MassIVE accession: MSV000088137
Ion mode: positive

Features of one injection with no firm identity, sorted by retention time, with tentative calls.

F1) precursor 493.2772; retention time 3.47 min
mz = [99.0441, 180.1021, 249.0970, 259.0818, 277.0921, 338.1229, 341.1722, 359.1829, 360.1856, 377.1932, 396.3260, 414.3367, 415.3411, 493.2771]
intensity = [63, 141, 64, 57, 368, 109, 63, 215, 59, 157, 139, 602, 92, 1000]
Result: Tentative composition C25H42NaO8+.

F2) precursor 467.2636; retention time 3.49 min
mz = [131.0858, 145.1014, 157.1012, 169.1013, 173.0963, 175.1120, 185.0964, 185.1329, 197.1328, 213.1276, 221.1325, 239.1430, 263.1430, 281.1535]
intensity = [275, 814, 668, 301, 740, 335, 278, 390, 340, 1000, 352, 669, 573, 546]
assignment = ["C10H11+", "C11H13+", "C12H13+", "C13H13+", "C12H13O+", "C12H15O+", "C13H13O+", "C14H17+", "C15H17+", "C15H17O+", "C17H17+", "C17H19O+", "", ""]
Result: Tentative composition C25H39O8+. Estimated probability 0.70.

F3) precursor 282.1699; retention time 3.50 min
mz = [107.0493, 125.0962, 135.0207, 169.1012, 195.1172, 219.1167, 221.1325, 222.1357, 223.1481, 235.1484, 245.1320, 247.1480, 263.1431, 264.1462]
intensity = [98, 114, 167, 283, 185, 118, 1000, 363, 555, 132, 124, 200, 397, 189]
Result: The ion is C15H24NO4+. A better scan would help confirm this. Much of the strong signal is not assigned to this ion.

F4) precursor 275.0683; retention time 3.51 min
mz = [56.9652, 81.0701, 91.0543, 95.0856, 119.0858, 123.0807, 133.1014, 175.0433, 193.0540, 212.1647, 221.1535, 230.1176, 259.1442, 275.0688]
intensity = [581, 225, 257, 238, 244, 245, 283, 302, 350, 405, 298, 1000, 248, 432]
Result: The ion is C13H16KO4+. This ion alone may not settle the call.

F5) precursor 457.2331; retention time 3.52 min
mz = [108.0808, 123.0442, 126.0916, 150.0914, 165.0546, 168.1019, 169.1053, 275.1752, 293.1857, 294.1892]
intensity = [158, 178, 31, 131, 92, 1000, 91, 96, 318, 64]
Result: Tentative formulas, best first: C25H33N2O6+ 0.62. The first would be C25H32N2O6 as [M+H]+. Assuming C25H33N2O6+: assigned ions: 293.1857 C16H25N2O3+, 275.1752 C16H23N2O2+, 168.1019 C9H14NO2+, 165.0546 C9H9O3+, 150.0914 C9H12NO+, 123.0442 C7H7O2+, 108.0808 C7H10N+.

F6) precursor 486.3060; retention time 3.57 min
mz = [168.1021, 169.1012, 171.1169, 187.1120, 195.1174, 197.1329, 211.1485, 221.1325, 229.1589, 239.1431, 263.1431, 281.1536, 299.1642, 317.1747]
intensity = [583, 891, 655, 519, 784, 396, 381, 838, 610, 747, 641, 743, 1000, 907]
assignment = ["C9H14NO2+", "C13H13+", "C13H15+", "C13H15O+", "C15H15+", "C15H17+", "C16H19+", "C17H17+", "C16H21O+", "C17H19O+", "C19H19O+", "", "", ""]
Result: The ion is C25H44NO8+. Estimated probability 0.98.

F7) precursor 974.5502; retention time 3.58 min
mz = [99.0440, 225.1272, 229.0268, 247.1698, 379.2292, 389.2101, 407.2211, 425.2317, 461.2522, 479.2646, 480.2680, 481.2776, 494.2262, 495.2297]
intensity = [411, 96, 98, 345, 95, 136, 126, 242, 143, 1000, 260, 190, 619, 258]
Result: Small ions: 99.0440 C5H7O2+.

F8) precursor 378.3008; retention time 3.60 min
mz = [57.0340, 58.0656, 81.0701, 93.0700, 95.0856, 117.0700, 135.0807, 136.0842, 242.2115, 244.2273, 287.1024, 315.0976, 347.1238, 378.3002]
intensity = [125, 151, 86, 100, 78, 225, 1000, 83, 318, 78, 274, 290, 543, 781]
assignment = ["C3H5O+", "C3H8N+", "C6H9+", "C7H9+", "C7H11+", "C9H9+", "C9H11O+", "", "C14H28NO2+", "C14H30NO2+", "", "", "", "C23H40NO3+ (precursor)"]
Result: Tentative composition C23H40NO3+. Estimated probability 0.76.

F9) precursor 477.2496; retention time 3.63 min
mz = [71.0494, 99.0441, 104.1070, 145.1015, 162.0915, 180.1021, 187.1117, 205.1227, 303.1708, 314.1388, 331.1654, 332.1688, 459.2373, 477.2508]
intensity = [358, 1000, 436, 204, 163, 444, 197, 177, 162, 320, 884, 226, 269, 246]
assignment = ["C4H7O+", "C5H7O2+", "C5H14NO+", "C11H13+", "C10H12NO+", "C10H14NO2+", "C13H15O+", "C13H17O2+", "C17H23N2O3+", "C18H20NO4+", "C18H23N2O4+", "", "", "C27H33N4O4+ (precursor)"]
Result: Tentative composition C27H33N4O4+. Estimated probability 0.53.

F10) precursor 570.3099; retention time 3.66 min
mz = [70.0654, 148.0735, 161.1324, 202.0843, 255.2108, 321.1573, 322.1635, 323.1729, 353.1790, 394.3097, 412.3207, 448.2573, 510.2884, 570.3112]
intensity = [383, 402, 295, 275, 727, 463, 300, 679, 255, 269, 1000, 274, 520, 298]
assignment = ["C4H8N+", "", "C12H17+", "", "C19H27+", "C17H23NO5+•", "", "C17H25NO5+•", "C19H29O4S+", "C27H40NO+", "C27H42NO2+", "", "C27H44NO6S+", "C29H48NO8S+ (precursor)"]
Result: Likely formula C29H47NO8S ([M+H]+, ion C29H48NO8S+). A better scan would help confirm this. Estimated probability 0.86.

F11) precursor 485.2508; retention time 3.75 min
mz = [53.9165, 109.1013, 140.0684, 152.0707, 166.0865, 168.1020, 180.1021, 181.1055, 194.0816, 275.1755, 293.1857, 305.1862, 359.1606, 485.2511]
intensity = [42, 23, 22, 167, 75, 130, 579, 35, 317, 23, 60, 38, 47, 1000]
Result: The ion is C26H38NaO7+. This ion alone may not settle the call. Much of the strong signal is not assigned to this ion.

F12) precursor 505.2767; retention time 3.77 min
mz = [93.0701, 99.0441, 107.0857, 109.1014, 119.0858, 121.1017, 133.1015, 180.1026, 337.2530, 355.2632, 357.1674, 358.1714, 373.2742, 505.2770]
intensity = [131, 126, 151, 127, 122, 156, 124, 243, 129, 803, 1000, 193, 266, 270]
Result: Small ions: 133.1015 C10H13+, 121.1017 C9H13+, 119.0858 C9H11+, 109.1014 C8H13+, 107.0857 C8H11+, 99.0441 C5H7O2+, 93.0701 C7H9+.

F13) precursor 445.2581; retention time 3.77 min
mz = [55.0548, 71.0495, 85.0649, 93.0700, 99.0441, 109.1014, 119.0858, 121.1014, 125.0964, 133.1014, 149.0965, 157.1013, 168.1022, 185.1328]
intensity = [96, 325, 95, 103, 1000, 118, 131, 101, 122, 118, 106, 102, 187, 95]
assignment = ["C4H7+", "C4H7O+", "C5H9O+", "C7H9+", "C5H7O2+", "C8H13+", "C9H11+", "C9H13+", "C8H13O+", "C10H13+", "C10H13O+", "C12H13+", "", "C14H17+"]
Result: Tentative composition C26H37O6+. Estimated probability 0.62.

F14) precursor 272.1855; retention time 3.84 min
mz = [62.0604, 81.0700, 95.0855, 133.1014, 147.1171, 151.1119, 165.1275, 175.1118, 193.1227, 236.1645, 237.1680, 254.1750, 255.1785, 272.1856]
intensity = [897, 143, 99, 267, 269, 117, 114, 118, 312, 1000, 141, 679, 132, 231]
assignment = ["C2H8NO+", "C6H9+", "C7H11+", "C10H13+", "C11H15+", "C10H15O+", "C11H17O+", "C12H15O+", "C12H17O2+", "C14H22NO2+", "", "C14H24NO3+", "", "C14H26NO4+ (precursor)"]
Result: Tentatively the lipid NAE 12:2;O2 (C14H25NO4, [M+H]+). Estimated probability 0.52.

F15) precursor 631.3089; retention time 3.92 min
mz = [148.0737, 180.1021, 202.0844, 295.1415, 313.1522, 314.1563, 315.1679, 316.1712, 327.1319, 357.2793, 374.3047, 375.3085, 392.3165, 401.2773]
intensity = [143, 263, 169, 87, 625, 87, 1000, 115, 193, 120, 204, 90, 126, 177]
assignment = ["C7H11NNaO+", "C10H14NO2+", "C10H13NNaO2+", "C16H20N2NaO2+", "C16H22N2NaO3+", "", "C16H24N2NaO3+", "", "C16H20N2NaO4+", "C24H37O2+", "", "", "", ""]
Result: Tentative composition C33H44N4NaO7+. This ion alone may not settle the call. Estimated probability 0.64.

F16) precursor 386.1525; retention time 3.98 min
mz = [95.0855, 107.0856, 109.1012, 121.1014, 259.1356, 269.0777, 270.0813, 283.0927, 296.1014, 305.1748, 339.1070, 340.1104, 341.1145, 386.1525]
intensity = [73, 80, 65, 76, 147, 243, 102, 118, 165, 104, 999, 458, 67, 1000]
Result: Small ions: 121.1014 C9H13+, 109.1012 C8H13+, 107.0856 C8H11+, 95.0855 C7H11+.

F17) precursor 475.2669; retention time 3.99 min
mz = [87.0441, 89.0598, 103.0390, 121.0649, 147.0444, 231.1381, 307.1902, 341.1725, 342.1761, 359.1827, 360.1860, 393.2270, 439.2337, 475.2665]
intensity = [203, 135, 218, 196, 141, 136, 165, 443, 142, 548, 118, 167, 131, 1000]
assignment = ["C4H7O2+", "", "C4H7O3+", "C8H9O+", "C9H7O2+", "C15H19O2+", "C18H27O4+", "C19H26NaO4+", "", "C19H28NaO5+", "", "C22H33O6+", "", "C25H40NaO7+ (precursor)"]
Result: Tentative composition C25H40NaO7+. Estimated probability 0.57.
Ranked candidates for C25H40O7 [M+Na]+: 22% CCC(C)(C)C(=O)OC1CC(CO)C=C2C=CC(C)C(CCC(O)CC(O)CC(=O)O)C21; 13% CCC(C)(C)C(=O)OC1CC(C)C(O)C2=CC(O)C(C)C(CCC3CC(O)CC(=O)O3)C21; 65% not listed

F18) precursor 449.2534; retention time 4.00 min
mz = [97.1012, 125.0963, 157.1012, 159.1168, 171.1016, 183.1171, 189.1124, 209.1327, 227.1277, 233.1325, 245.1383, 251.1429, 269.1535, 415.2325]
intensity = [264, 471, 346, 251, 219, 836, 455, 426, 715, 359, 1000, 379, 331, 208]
assignment = ["C7H13+", "C8H13O+", "C12H13+", "C12H15+", "C9H15O3+", "C14H15+", "C9H17O4+", "C16H17+", "C12H19O4+", "C18H17+", "C12H21O5+", "", "C18H21O2+", ""]
Result: Tentative composition C25H37O7+. Estimated probability 0.78.

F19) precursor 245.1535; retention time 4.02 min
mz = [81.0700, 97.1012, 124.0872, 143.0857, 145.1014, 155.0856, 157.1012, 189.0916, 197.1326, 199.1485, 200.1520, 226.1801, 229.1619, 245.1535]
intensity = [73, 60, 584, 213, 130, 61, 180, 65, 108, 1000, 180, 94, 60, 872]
assignment = ["C6H9+", "C7H13+", "", "C11H11+", "C11H13+", "C12H11+", "C12H13+", "C12H13O2+", "C15H17+", "C15H19+", "", "", "", "C16H21O2+ (precursor)"]
Result: Likely formula C16H20O2 ([M+H]+, ion C16H21O2+). Estimated probability 0.76.
Ranked candidates for C16H20O2 [M+H]+: 32% Fenestrel, CCC1C(c2ccccc2)=CCC(C(=O)O)C1C; 68% not listed

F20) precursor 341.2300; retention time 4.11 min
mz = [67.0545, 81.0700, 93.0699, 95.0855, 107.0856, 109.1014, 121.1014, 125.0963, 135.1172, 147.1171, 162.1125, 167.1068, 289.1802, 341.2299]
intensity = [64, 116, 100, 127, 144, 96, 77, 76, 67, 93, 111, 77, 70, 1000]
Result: Small ions: 162.1125 C7H16NO3+, 147.1171 C11H15+, 135.1172 C10H15+, 125.0963 C8H13O+, 121.1014 C9H13+, 109.1014 C8H13+, 107.0856 C8H11+, 95.0855 C7H11+, 93.0699 C7H9+, 81.0700 C6H9+, 67.0545 C5H7+.

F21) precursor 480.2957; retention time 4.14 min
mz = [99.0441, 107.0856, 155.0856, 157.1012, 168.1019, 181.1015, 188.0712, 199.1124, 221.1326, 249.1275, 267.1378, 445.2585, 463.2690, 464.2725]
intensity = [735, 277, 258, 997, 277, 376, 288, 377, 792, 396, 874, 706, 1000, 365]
assignment = ["C5H7O2+", "C8H11+", "C12H11+", "C12H13+", "C9H14NO2+", "C14H13+", "C11H10NO2+", "C14H15O+", "C17H17+", "C18H17O+", "", "C26H37O6+", "C26H39O7+", ""]
Result: Tentative composition C26H42NO7+. Estimated probability 0.86.

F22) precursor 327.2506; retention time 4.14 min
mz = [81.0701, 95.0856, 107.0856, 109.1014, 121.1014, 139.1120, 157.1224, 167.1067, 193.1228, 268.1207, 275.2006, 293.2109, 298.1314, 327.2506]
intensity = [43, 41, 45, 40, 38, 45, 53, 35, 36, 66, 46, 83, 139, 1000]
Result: Small ions: 121.1014 C9H13+, 109.1014 C8H13+, 107.0856 C8H11+, 95.0856 C7H11+, 81.0701 C6H9+.

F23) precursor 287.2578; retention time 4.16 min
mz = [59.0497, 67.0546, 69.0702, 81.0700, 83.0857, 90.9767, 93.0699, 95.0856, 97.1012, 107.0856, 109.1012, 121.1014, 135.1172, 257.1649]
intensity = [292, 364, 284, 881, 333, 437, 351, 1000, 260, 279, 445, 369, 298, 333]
assignment = ["C3H7O+", "C5H7+", "C5H9+", "C6H9+", "C6H11+", "", "C7H9+", "C7H11+", "C7H13+", "C8H11+", "C8H13+", "C9H13+", "C10H15+", ""]
Result: Tentative composition C17H35O3+. Estimated probability 0.80.

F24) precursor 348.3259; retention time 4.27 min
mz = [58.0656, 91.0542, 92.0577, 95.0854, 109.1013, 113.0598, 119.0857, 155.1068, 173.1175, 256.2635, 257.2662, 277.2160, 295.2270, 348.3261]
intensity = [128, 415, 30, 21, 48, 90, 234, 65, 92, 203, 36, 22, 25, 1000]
assignment = ["C3H8N+", "C7H7+", "", "C7H11+", "C8H13+", "", "C9H11+", "", "", "C16H34NO+", "", "", "", "C23H42NO+ (precursor)"]
Result: Likely formula C23H42NO ([M]+, ion C23H42NO+). Class: Benzene and substituted derivatives. Estimated probability 0.89.
Ranked candidates for C23H42NO [M]+: 20% C[N+](C)(CCCCCCCCCCCCCCO)Cc1ccccc1 (in silico); 80% not listed

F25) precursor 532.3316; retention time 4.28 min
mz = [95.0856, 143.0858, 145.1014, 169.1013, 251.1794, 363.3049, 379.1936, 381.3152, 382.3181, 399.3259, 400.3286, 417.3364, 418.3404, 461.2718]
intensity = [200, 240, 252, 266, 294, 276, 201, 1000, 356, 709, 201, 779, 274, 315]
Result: Tentative composition C27H50NO7S+.

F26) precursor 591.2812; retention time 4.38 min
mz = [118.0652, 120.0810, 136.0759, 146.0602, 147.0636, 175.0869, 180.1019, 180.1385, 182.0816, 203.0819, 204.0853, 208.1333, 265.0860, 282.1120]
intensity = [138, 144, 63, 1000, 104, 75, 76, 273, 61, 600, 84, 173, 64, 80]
assignment = ["C8H8N+", "C8H10N+", "C8H10NO+", "C9H8NO+", "", "C10H11N2O+", "C10H14NO2+", "C11H18NO+", "C9H12NO3+", "C11H11N2O2+", "", "C12H18NO2+", "C17H13O3+", "C17H16NO3+"]
Result: Tentative composition C32H39N4O7+. Estimated probability 0.54.

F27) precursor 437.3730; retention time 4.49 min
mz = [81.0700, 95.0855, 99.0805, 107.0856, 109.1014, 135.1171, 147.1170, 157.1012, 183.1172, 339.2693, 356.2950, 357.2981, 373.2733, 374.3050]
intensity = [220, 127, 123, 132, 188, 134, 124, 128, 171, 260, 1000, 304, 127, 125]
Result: Small ions: 157.1012 C12H13+, 147.1170 C11H15+, 135.1171 C10H15+, 109.1014 C8H13+, 107.0856 C8H11+, 99.0805 C6H11O+, 95.0855 C7H11+, 81.0700 C6H9+.

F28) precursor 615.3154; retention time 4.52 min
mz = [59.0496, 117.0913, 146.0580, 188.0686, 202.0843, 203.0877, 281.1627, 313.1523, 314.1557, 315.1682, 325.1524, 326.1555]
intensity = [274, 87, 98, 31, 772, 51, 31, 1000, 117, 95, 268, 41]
assignment = ["C3H7O+", "C6H13O2+", "C7H9NNaO+", "", "C10H13NNaO2+", "", "", "C16H22N2NaO3+", "", "C16H24N2NaO3+", "C17H22N2NaO3+", ""]
Result: [M+Na]+ of C33H44N4O6; best candidate, uncertain: Urobilinogen, CCC1=C(C)C(Cc2[nH]c(Cc3[nH]c(CC4NC(=O)C(C)=C4CC)c(C)c3CCC(=O)O)c(CCC(=O)O)c2C)NC1=O. Class: Tetrapyrroles and derivatives. Estimated probability 0.54.
Ranked candidates for C33H44N4O6 [M+Na]+: 54% Urobilinogen, CCC1=C(C)C(Cc2[nH]c(Cc3[nH]c(CC4NC(=O)C(C)=C4CC)c(C)c3CCC(=O)O)c(CCC(=O)O)c2C)NC1=O; 16% CCC1=C(C)C(Cc2[nH]c(Cc3[nH]c(CC4NC(=O)C(CC)=C4C)c(C)c3CCC(=O)O)c(CCC(=O)O)c2C)NC1=O; 30% not listed

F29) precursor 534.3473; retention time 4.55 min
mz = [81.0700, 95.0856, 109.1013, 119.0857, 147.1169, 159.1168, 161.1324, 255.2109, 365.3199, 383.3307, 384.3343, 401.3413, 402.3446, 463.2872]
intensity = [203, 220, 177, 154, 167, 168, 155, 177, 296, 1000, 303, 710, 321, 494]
assignment = ["C6H9+", "C7H11+", "C8H13+", "C9H11+", "C11H15+", "C12H15+", "C12H17+", "C19H27+", "", "", "", "", "", "C27H43O4S+"]
Result: Likely formula C27H48O7S ([M+NH4]+, ion C27H52NO7S+). Class: Steroids and steroid derivatives. Estimated probability 0.97.
Ranked candidates for C27H48O7S [M+NH4]+: 13% CC(CCCC(C)C1CCC2C3C(O)CC4CC(O)CCC4(C)C3CC(O)C12C)COS(=O)(=O)O (in silico); 87% not listed
